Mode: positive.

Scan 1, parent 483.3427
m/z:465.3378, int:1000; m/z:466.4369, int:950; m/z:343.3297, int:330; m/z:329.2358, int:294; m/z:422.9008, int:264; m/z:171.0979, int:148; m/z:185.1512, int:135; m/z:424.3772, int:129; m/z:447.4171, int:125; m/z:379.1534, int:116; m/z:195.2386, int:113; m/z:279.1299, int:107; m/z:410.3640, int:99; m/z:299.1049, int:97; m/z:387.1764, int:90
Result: Ion formula probably C29H48NaO4+. Another ion of the same compound would help confirm this. RT 5004 s.

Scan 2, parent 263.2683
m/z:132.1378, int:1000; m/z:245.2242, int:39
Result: Ion formula probably C14H35N2O2+. This scan alone may not settle the call. RT 5175 s.

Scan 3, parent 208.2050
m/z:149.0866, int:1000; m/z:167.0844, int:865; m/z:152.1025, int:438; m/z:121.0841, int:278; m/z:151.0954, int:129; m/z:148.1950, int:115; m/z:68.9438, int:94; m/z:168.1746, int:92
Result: Ion formula probably C14H26N+. Some main peaks are unassigned, so the spectrum may be mixed. RT 4930 s.

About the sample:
Sample origin: Homo sapiens
Mass spectrometer: LTQ Orbitrap Velos
This injection: material: primary human microvascular endothelial cells; method: lipidomics, positive mode, HSS T3 column, LTQ Orbitrap Velos; treatment: icMERS-CoV infection; time: 12 h; extract: MPLEx chloroform phase (lipids)
Title: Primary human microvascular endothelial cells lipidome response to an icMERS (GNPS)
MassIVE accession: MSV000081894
